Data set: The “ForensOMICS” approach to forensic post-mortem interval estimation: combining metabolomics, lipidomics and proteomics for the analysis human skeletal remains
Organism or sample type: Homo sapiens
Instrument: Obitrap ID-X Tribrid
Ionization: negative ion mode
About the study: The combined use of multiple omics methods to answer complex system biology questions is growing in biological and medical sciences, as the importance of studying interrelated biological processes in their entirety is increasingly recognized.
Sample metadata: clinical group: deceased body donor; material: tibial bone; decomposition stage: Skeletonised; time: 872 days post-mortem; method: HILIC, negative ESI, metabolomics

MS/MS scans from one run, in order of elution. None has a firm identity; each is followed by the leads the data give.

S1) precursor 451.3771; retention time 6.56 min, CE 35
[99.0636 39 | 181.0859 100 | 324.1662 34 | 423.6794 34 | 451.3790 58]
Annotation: Tentative composition C28H51O4-. This scan alone may not settle the call. The spectrum may be mixed.

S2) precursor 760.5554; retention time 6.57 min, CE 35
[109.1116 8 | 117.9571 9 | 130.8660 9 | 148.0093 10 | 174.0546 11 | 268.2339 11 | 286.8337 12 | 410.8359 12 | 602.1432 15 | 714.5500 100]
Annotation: Ion formula C41H78NO11-; adduct and structure open. Class: Sphingolipids. This scan alone may not settle the call. Estimated probability 0.98.
Peak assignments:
  174.0546 C10H8NO2-
  714.5500 C40H76NO9- (loss of CH2O2)

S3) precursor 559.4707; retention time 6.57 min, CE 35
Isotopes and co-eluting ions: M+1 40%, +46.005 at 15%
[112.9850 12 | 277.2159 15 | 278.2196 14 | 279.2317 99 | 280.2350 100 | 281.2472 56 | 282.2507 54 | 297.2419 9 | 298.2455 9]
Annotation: Ion formula C36H63O4-; adduct and structure open. Some main peaks are unassigned, so the spectrum may be mixed.

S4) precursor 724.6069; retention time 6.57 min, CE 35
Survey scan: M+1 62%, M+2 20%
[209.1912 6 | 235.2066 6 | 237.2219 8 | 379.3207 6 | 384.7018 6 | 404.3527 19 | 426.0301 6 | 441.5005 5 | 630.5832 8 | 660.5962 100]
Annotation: Formula candidates: C43H82NO7- (67% of fragment height). Under C43H82NO7-: peaks explained: 660.5962 C42H78NO4-, 630.5832 C41H76NO3-, 404.3527 C26H46NO2-, 379.3207 C24H43O3-, 237.2219 C16H29O-, 235.2066 C16H27O-, 209.1912 C14H25O-.

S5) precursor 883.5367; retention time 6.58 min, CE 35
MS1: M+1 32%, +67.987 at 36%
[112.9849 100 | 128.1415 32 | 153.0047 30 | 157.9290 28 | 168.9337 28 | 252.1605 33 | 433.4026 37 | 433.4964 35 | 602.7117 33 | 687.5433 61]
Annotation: Tentative composition C47H80O13P-. This scan alone may not settle the call. Some main peaks are unassigned, so the spectrum may be mixed.

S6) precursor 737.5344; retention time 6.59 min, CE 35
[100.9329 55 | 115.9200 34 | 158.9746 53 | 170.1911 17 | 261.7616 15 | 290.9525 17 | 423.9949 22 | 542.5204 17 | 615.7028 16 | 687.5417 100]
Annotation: Tentative composition C39H72F3N2O7-. Another ion of the same compound would help confirm this. Some main peaks are unassigned, so the spectrum may be mixed. The spectrum may be mixed.

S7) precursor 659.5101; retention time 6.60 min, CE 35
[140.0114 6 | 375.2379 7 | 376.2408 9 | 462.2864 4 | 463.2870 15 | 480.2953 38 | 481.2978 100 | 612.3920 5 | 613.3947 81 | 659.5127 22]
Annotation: Tentative composition C36H72N2O6P-. Some main peaks are unassigned, so the spectrum may be mixed. The spectrum may be mixed.

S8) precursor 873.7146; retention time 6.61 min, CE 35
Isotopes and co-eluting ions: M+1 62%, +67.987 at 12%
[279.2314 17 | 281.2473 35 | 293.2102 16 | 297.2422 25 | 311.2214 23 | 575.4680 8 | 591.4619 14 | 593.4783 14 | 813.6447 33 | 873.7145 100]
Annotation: Tentative composition C54H97O8-.
Peak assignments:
  279.2314 C18H31O2-
  281.2473 C18H33O2-
  293.2102 C18H29O3-
  297.2422 C18H33O3-
  311.2214 C18H31O4-
  575.4680 C36H63O5-
  591.4619 C36H63O6-
  593.4783 C36H65O6-
  873.7145 C54H97O8- precursor

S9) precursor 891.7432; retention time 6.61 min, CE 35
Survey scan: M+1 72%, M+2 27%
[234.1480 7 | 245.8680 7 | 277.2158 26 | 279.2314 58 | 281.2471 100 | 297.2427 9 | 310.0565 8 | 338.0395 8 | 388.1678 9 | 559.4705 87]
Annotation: Tentative composition C58H99O6-.
Peak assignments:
  277.2158 C18H29O2-
  279.2314 C18H31O2-
  281.2471 C18H33O2-
  297.2427 C18H33O3-
  559.4705 C36H63O4-

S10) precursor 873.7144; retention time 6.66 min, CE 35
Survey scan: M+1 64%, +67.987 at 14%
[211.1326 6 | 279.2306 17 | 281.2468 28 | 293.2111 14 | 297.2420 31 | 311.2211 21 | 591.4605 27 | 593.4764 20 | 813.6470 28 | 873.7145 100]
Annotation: Tentative composition C54H97O8-.
Peak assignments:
  211.1326 C12H19O3-
  279.2306 C18H31O2-
  281.2468 C18H33O2-
  293.2111 C18H29O3-
  297.2420 C18H33O3-
  311.2211 C18H31O4-
  591.4605 C36H63O6-
  593.4764 C36H65O6-
  873.7145 C54H97O8- precursor

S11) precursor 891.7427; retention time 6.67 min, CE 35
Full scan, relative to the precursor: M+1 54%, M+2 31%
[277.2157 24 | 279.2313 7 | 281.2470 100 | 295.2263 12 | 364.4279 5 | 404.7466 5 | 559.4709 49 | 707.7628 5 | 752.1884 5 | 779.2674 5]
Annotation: Ion C58H99O6-, likely [M-H]- of C58H100O6; structure open. Estimated probability 0.71.
Peak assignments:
  277.2157 C18H29O2-
  279.2313 C18H31O2-
  281.2470 C18H33O2-
  295.2263 C18H31O3-
  559.4709 C36H63O4-

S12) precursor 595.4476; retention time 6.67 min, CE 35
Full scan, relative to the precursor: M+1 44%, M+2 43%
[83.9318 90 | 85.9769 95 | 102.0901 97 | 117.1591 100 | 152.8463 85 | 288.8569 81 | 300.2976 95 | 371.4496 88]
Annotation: Ion formula C36H64ClO4-; adduct and structure open. Another ion of the same compound would help confirm this. Some main peaks are unassigned, so the spectrum may be mixed.

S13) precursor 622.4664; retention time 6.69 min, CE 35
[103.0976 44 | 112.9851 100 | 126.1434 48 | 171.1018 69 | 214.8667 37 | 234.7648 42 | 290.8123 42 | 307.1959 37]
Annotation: Tentative composition C34H65NNaO7-. Another ion of the same compound would help confirm this.

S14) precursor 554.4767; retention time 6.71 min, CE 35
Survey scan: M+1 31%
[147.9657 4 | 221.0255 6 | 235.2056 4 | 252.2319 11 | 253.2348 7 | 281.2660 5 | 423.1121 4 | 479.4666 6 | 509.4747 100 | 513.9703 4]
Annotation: Ion formula C33H64NO5-; adduct and structure open. Class: Sphingolipids. This scan alone may not settle the call. Estimated probability 0.98.
Peak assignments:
  235.2056 C16H27O-
  252.2319 C16H30NO-

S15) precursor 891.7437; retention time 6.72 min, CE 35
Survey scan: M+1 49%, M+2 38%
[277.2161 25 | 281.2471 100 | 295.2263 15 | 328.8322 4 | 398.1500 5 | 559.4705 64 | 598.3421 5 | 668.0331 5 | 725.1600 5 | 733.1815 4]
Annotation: Ion C58H99O6-, likely [M-H]- of C58H100O6; structure open. Estimated probability 0.71.
Peak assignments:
  277.2161 C18H29O2-
  281.2471 C18H33O2-
  295.2263 C18H31O3-
  559.4705 C36H63O4-

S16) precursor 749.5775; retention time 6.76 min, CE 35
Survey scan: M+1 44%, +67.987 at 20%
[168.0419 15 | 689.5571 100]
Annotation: Likely the lipid SM 34:0;O2 (C39H81N2O6P, [M+HCOO]-). Estimated probability 0.74.
Peak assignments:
  168.0419 C4H11NO4P-
  689.5571 C38H78N2O6P- (loss of C2H4O2)

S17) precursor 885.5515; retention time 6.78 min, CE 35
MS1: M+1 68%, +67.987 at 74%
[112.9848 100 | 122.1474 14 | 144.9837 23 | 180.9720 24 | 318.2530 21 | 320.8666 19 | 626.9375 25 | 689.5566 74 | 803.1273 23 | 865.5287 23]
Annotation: Tentative composition C47H82O13P-. This scan alone may not settle the call. Some main peaks are unassigned, so the spectrum may be mixed.

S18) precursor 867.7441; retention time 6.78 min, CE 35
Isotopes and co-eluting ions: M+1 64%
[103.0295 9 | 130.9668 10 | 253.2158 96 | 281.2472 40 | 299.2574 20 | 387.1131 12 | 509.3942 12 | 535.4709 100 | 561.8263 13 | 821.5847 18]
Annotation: Tentative composition C56H99O6-. This scan alone may not settle the call. Estimated probability 0.71.
Peak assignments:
  253.2158 C16H29O2-
  281.2472 C18H33O2-
  299.2574 C18H35O3-
  509.3942 C34H53O3-
  535.4709 C34H63O4-

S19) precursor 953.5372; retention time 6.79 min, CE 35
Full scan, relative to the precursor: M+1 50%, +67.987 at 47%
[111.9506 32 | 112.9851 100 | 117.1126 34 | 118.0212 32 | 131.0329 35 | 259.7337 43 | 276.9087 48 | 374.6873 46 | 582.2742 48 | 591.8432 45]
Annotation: Tentative composition C48H83NaO15P-. Another ion of the same compound would help confirm this. Some main peaks are unassigned, so the spectrum may be mixed.

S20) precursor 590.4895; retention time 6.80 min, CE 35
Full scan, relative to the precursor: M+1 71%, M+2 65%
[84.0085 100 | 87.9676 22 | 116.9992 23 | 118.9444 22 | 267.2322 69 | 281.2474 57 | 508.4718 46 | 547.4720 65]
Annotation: Formula candidates: C35H64N3O4- (74% of fragment height); C34H69ClNO4- (83% of fragment height).

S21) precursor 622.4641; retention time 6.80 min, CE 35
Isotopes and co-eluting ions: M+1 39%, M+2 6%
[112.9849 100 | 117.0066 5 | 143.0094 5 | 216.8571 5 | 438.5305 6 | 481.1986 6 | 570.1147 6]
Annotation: Tentative composition C34H65NNaO7-. Another ion of the same compound would help confirm this. Estimated probability 0.89.
Peak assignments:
  112.9849 C2H2NaO4-

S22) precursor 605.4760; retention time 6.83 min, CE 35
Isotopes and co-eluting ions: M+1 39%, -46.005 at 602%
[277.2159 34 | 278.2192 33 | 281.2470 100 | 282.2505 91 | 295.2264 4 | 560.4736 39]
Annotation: Tentative composition C37H65O6-. Estimated probability 0.87.
Peak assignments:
  277.2159 C18H29O2-
  281.2470 C18H33O2-

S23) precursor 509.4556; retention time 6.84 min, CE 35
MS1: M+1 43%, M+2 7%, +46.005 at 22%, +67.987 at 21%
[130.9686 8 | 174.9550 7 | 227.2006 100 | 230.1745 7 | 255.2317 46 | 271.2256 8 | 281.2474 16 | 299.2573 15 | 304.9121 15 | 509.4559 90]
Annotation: Ion C32H61O4-, likely [M-H]- of C32H62O4; structure open. Class: Fatty Acyls. Estimated probability 0.98.
Possible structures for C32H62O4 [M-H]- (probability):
  8-tetradecanoyloxyoctadecanoic acid, CCCCCCCCCCCCCC(=O)OC(CCCCCCCCCC)CCCCCCC(=O)O 6%
  11-tetradecanoyloxyoctadecanoic acid, CCCCCCCCCCCCCC(=O)OC(CCCCCCC)CCCCCCCCCC(=O)O 6%
  7-tetradecanoyloxyoctadecanoic acid, CCCCCCCCCCCCCC(=O)OC(CCCCCCCCCCC)CCCCCC(=O)O 5%
  none of these 83%
Peak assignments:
  227.2006 C14H27O2-
  255.2317 C16H31O2-
  271.2256 C16H31O3-
  281.2474 C18H33O2-
  299.2573 C18H35O3-
  509.4559 C32H61O4- precursor

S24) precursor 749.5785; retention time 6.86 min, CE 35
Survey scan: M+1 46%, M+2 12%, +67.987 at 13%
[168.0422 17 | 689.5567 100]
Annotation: Likely the lipid SM 34:0;O2 (C39H81N2O6P, [M+HCOO]-). Estimated probability 0.74.
Peak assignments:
  168.0422 C4H11NO4P-
  689.5567 C38H78N2O6P- (loss of C2H4O2)

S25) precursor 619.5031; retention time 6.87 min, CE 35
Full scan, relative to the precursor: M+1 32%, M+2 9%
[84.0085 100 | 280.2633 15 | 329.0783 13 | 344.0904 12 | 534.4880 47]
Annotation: Formula candidates: C37H67N2O5- (87% of fragment height).

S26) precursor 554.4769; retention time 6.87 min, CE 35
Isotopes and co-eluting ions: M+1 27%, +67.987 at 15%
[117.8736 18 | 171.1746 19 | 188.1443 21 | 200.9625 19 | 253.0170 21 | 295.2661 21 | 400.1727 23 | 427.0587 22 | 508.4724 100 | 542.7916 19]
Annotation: Tentative composition C33H64NO5-.

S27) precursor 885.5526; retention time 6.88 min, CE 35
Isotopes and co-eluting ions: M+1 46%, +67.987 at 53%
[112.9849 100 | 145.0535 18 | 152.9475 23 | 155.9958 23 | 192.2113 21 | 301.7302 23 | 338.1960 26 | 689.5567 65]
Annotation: Tentative composition C47H82O13P-. This scan alone may not settle the call. Some main peaks are unassigned, so the spectrum may be mixed.

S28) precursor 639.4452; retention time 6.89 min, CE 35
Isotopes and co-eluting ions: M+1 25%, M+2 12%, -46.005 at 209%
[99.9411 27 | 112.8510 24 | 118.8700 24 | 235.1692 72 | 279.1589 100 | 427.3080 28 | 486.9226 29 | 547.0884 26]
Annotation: Tentative composition C36H63O9-. This scan alone may not settle the call. Estimated probability 0.79.
Peak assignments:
  235.1692 C15H23O2-
  279.1589 C16H23O4-
  427.3080 C24H43O6-

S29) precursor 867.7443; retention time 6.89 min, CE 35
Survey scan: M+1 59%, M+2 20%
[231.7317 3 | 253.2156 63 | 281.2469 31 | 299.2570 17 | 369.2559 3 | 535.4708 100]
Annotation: Tentative composition C56H99O6-. This scan alone may not settle the call. Estimated probability 0.71.
Peak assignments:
  253.2156 C16H29O2-
  281.2469 C18H33O2-
  299.2570 C18H35O3-
  535.4708 C34H63O4-

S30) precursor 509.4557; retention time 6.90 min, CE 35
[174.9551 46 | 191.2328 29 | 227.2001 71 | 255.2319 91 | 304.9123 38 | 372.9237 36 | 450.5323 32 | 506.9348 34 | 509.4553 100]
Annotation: Tentative composition C32H61O4-. The spectrum may be mixed.
